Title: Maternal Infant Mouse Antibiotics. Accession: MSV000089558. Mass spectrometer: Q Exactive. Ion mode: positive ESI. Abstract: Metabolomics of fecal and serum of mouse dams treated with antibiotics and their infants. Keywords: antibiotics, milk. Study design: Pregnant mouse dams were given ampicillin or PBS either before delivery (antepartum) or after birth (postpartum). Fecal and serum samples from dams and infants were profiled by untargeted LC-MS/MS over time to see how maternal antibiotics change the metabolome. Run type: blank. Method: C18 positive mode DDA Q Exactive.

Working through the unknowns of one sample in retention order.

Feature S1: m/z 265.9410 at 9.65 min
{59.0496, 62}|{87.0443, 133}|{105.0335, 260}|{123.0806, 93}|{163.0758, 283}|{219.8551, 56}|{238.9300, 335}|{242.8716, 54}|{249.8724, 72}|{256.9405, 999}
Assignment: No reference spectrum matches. No confident formula. Neutral losses: HCN to 238.9300. Fragments with one fitting formula: 59.0496 C3H7O+.

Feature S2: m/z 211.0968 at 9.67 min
{105.0337, 544} C7H5O+|{106.0370, 44}|{149.0600, 999} C9H9O2+ (loss of C2H6O2)|{150.0632, 109}
Assignment: [M+H]+ of C11H14O4; a weak lead is 2-(2-Hydroxyethoxy)ethyl benzoate, O=C(OCCOCCO)c1ccccc1 or something close to it. Class: Benzene and substituted derivatives.
Candidates for C11H14O4 [M+H]+, with the chance of each: 2-(2-Hydroxyethoxy)ethyl benzoate, O=C(OCCOCCO)c1ccccc1, p=0.44; not listed, p=0.56

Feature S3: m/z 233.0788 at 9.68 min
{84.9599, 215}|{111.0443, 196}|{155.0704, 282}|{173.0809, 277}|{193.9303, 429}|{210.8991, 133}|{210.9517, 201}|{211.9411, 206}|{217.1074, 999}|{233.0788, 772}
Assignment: The ion is C11H14NaO4+. This ion alone may not settle the call. Some main peaks are unassigned, so the spectrum may be mixed.

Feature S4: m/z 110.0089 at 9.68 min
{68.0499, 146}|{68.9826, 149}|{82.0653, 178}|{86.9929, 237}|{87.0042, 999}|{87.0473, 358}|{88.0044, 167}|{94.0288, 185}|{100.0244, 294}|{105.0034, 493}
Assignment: Likely magnesium adduct ion: MgC3H4NO2+. A better scan would help confirm this.

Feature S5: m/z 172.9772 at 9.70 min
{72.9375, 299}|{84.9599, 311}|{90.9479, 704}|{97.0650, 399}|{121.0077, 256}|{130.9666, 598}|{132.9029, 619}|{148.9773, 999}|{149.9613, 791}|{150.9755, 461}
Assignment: Reads as inorganic or metal-containing ion.

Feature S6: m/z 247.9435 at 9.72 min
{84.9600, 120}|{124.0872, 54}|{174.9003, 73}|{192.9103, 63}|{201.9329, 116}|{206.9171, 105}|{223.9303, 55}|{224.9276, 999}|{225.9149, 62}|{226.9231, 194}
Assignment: Reads as inorganic or metal-containing ion.

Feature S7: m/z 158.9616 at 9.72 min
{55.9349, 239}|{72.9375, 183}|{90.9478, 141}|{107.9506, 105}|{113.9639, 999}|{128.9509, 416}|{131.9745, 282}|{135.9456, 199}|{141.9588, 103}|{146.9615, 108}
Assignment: Reads as inorganic or metal-containing ion.

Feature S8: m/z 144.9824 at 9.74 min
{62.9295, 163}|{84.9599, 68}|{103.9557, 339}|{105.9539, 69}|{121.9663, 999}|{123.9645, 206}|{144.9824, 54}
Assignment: Reads as inorganic or metal-containing ion.

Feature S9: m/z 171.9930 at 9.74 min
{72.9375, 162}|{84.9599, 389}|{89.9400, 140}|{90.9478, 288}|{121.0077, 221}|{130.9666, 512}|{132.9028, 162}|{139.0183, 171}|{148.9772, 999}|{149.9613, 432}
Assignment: Reads as inorganic or metal-containing ion.

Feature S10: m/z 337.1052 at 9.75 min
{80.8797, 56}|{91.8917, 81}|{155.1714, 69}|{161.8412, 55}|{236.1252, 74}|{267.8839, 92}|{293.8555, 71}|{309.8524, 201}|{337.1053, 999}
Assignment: The ion is C18H18NaO5+. This ion alone may not settle the call.

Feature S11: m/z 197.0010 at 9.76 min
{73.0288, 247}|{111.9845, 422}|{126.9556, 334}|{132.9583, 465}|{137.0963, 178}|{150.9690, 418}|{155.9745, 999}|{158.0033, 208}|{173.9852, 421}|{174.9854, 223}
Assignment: Reads as inorganic or metal-containing ion.

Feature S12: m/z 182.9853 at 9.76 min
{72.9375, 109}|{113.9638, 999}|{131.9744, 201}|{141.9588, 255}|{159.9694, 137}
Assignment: Reads as inorganic or metal-containing ion.

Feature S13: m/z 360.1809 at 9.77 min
{105.0336, 398} C7H5O+|{163.0756, 999} C10H11O2+|{164.0789, 117}
Assignment: [M+NH4]+ of C20H22O5; best candidate, uncertain: Di(propylene glycol) dibenzoate, CC(COCC(C)OC(=O)c1ccccc1)OC(=O)c1ccccc1. Class: Benzene and substituted derivatives.
Candidates for C20H22O5 [M+NH4]+, with the chance of each: Di(propylene glycol) dibenzoate, CC(COCC(C)OC(=O)c1ccccc1)OC(=O)c1ccccc1, p=0.63; 2-(2-benzoyloxypropoxy)propyl benzoate, CC(COC(=O)c1ccccc1)OCC(C)OC(=O)c1ccccc1, p=0.14; 2-(1-benzoyloxypropan-2-yloxy)propyl benzoate, CC(COC(=O)c1ccccc1)OC(C)COC(=O)c1ccccc1, p=0.06; 3-(3-benzoyloxypropoxy)propyl benzoate, O=C(OCCCOCCCOC(=O)c1ccccc1)c1ccccc1, p=0.04; not listed, p=0.13

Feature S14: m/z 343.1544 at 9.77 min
{105.0337, 648} C7H5O+|{106.0370, 58}|{163.0756, 999} C10H11O2+|{164.0790, 116}
Assignment: [M+H]+ of C20H22O5; best candidate, uncertain: Di(propylene glycol) dibenzoate, CC(COCC(C)OC(=O)c1ccccc1)OC(=O)c1ccccc1. Class: Benzene and substituted derivatives.
Candidates for C20H22O5 [M+H]+, with the chance of each: Di(propylene glycol) dibenzoate, CC(COCC(C)OC(=O)c1ccccc1)OC(=O)c1ccccc1, p=0.61; 2-(2-benzoyloxypropoxy)propyl benzoate, CC(COC(=O)c1ccccc1)OCC(C)OC(=O)c1ccccc1, p=0.11; 3-(3-benzoyloxypropoxy)propyl benzoate, O=C(OCCCOCCCOC(=O)c1ccccc1)c1ccccc1, p=0.10; 2-(1-benzoyloxypropan-2-yloxy)propyl benzoate, CC(COC(=O)c1ccccc1)OC(C)COC(=O)c1ccccc1, p=0.09; not listed, p=0.09

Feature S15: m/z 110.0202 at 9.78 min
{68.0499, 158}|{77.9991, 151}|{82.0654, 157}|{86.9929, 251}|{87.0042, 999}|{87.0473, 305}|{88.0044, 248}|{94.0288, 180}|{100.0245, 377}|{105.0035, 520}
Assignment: Likely magnesium adduct ion: MgC2H4N3O+.

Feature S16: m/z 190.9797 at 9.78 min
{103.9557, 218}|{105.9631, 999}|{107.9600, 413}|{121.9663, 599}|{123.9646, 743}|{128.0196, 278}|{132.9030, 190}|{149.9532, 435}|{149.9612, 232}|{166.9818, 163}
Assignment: Reads as inorganic or metal-containing ion.

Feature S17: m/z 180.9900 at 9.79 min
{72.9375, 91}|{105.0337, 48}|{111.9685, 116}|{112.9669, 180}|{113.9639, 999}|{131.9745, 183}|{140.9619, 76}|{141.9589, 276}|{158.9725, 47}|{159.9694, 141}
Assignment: Reads as inorganic or metal-containing ion.

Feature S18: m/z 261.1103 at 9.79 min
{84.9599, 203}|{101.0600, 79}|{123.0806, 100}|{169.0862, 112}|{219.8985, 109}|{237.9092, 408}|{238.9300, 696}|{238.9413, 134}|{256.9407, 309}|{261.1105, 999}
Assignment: Best ion formula, uncertain: C13H18NaO4+. This ion alone may not settle the call. Some main peaks are unassigned, so the spectrum may be mixed.

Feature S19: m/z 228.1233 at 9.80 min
{105.0337, 230} C7H5O+|{128.9509, 76}|{149.0600, 999} C9H9O2+ (loss of C2H9NO2)|{150.0632, 81}|{163.9404, 155}|{186.9565, 42}
Assignment: [M+NH4]+ of C11H14O4; a weak lead is 2-(2-Hydroxyethoxy)ethyl benzoate, O=C(OCCOCCO)c1ccccc1 or something close to it. Class: Benzene and substituted derivatives.
Candidates for C11H14O4 [M+NH4]+, with the chance of each: 2-(2-Hydroxyethoxy)ethyl benzoate, O=C(OCCOCCO)c1ccccc1, p=0.46; not listed, p=0.54

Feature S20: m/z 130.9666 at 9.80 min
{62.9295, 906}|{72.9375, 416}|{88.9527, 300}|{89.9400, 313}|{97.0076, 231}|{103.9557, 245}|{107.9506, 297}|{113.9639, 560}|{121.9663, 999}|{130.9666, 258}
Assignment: Likely iron adduct ion: FeC2H5NO2+.

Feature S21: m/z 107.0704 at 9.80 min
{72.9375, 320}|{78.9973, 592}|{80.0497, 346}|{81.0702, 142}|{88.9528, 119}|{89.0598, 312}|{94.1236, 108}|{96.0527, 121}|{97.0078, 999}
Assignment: C4H11O3+; most likely C4H10O3 as [M+H]+. No structure assigned. Some main peaks are unassigned, so the spectrum may be mixed.

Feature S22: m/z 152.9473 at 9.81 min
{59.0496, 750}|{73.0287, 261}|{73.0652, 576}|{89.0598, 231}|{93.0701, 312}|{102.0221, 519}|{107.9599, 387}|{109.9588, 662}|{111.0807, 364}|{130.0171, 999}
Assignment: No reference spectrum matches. No confident formula.

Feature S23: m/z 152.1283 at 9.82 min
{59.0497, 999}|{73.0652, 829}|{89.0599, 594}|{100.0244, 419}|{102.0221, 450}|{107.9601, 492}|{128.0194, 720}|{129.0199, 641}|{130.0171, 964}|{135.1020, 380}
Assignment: C6H18NO3+; most likely C6H14O3 as [M+NH4]+. No structure assigned. Some main peaks are unassigned, so the spectrum may be mixed.

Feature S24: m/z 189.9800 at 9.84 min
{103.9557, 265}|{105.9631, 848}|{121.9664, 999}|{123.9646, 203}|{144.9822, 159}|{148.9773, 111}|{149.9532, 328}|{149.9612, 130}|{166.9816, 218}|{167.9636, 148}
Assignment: Reads as inorganic or metal-containing ion.

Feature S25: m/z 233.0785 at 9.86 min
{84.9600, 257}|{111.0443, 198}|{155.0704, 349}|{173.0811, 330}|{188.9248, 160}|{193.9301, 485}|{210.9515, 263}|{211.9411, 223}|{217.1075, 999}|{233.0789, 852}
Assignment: The ion is C11H14NaO4+. This ion alone may not settle the call. Some main peaks are unassigned, so the spectrum may be mixed.

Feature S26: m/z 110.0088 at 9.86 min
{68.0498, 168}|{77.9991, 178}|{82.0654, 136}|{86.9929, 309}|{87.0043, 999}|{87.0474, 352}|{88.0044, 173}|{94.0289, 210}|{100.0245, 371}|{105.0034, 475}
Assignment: Likely magnesium adduct ion: MgC3H4NO2+. A better scan would help confirm this.

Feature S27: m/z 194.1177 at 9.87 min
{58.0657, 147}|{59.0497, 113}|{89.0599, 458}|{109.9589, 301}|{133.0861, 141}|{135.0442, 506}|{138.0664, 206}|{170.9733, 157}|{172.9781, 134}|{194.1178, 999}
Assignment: Best ion formula, uncertain: C11H16NO2+.

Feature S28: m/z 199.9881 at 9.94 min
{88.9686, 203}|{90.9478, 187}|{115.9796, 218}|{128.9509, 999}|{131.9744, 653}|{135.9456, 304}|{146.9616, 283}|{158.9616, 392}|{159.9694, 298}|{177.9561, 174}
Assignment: Reads as inorganic or metal-containing ion.

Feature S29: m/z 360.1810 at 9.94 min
{105.0337, 354} C7H5O+|{163.0756, 999} C10H11O2+|{164.0790, 107}
Assignment: [M+NH4]+ of C20H22O5; best candidate, uncertain: Di(propylene glycol) dibenzoate, CC(COCC(C)OC(=O)c1ccccc1)OC(=O)c1ccccc1. Class: Benzene and substituted derivatives.
Candidates for C20H22O5 [M+NH4]+, with the chance of each: Di(propylene glycol) dibenzoate, CC(COCC(C)OC(=O)c1ccccc1)OC(=O)c1ccccc1, p=0.63; 2-(2-benzoyloxypropoxy)propyl benzoate, CC(COC(=O)c1ccccc1)OCC(C)OC(=O)c1ccccc1, p=0.14; 2-(1-benzoyloxypropan-2-yloxy)propyl benzoate, CC(COC(=O)c1ccccc1)OC(C)COC(=O)c1ccccc1, p=0.06; 3-(3-benzoyloxypropoxy)propyl benzoate, O=C(OCCCOCCCOC(=O)c1ccccc1)c1ccccc1, p=0.04; not listed, p=0.13

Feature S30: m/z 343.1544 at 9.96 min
{105.0337, 682} C7H5O+|{106.0370, 49}|{163.0756, 999} C10H11O2+|{164.0789, 126}
Assignment: [M+H]+ of C20H22O5; best candidate, uncertain: Di(propylene glycol) dibenzoate, CC(COCC(C)OC(=O)c1ccccc1)OC(=O)c1ccccc1. Class: Benzene and substituted derivatives.
Candidates for C20H22O5 [M+H]+, with the chance of each: Di(propylene glycol) dibenzoate, CC(COCC(C)OC(=O)c1ccccc1)OC(=O)c1ccccc1, p=0.61; 2-(2-benzoyloxypropoxy)propyl benzoate, CC(COC(=O)c1ccccc1)OCC(C)OC(=O)c1ccccc1, p=0.11; 3-(3-benzoyloxypropoxy)propyl benzoate, O=C(OCCCOCCCOC(=O)c1ccccc1)c1ccccc1, p=0.10; 2-(1-benzoyloxypropan-2-yloxy)propyl benzoate, CC(COC(=O)c1ccccc1)OC(C)COC(=O)c1ccccc1, p=0.09; not listed, p=0.09
